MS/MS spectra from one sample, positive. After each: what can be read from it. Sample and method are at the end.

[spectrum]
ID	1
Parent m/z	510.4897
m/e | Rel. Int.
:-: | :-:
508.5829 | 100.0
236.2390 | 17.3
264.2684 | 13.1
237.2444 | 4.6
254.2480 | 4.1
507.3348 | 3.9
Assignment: The ion is C32H64NO3+. Much of the strong signal is not assigned to this ion. It comes off at 10.8 min.

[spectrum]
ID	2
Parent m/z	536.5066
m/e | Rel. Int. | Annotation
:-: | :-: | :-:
262.2538 | 100.0 | C18H32N+
263.2571 | 20.8 | 
280.2630 | 18.1 | C18H34NO+
250.2530 | 10.0 | C17H32N+
282.2795 | 6.8 | C18H36NO+
Assignment: Tentatively the lipid Cer 34:2;O2 (C34H65NO3, [M+H]+). It comes off at 10.9 min.

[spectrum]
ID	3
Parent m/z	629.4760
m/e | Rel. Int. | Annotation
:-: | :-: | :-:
629.4769 | 100.0 | precursor
317.2110 | 19.7 | 
585.5338 | 10.4 | 
373.2365 | 9.0 | C21H34NaO4+
318.2133 | 5.8 | 
319.2222 | 3.4 | 
313.2759 | 3.3 | C19H37O3+
Assignment: Ion formula probably C37H66NaO6+. It comes off at 10.9 min.

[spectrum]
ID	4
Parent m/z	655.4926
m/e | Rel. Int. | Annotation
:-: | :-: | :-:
655.4910 | 100.0 | precursor
317.2084 | 19.0 | C18H30NaO3+
653.3879 | 10.0 | 
373.2391 | 8.3 | C23H33O4+
339.2896 | 8.2 | 
653.4253 | 8.0 | 
319.2266 | 4.9 | 
318.2137 | 4.8 | 
321.2361 | 4.6 | 
Assignment: Ion formula probably C39H68NaO6+. It comes off at 11.0 min.

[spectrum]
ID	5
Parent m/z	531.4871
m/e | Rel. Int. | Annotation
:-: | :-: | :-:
531.4861 | 100.0 | precursor
431.3960 | 10.8 | C26H52N2NaO+
413.3813 | 5.4 | 
Assignment: Ion C32H64N2NaO2+, likely [M+Na]+ of C32H64N2O2; structure open. Another ion of the same compound would help confirm this. It comes off at 11.2 min.

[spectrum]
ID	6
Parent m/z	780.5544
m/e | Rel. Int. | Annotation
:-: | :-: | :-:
184.0737 | 100.0 | 
780.5513 | 21.3 | precursor
146.9824 | 13.2 | C2H5NaO4P+
721.4766 | 11.9 | C39H71NaO8P+ loss of C3H9N
597.4889 | 9.4 | 
575.5076 | 6.5 | 
722.4803 | 5.0 | 
185.0777 | 4.9 | 
86.0970 | 3.2 | 
Assignment: Ion formula probably C42H80NNaO8P+. It comes off at 11.3 min.

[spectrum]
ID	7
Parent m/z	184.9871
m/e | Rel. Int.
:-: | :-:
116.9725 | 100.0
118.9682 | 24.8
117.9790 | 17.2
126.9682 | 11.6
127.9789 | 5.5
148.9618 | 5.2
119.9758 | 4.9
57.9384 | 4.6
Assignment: Likely inorganic or metal-containing ion. It comes off at 11.3 min.

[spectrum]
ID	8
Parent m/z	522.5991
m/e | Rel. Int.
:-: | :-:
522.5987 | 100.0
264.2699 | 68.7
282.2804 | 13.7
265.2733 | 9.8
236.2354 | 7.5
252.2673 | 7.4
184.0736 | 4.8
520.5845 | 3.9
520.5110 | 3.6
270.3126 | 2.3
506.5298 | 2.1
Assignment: The ion is C36H76N+. A better scan would help confirm this. It comes off at 11.4 min.

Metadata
Source given for the study: food metagenome
MS platform: maXis
Study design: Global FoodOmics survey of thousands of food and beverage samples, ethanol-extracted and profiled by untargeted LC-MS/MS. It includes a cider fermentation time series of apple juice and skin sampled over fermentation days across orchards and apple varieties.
This injection: material: food; extract: ethanol-water; method: C18 reverse phase, positive ESI, maXis Impact HD
Data set: GFOP - Food - Plate1-26;28
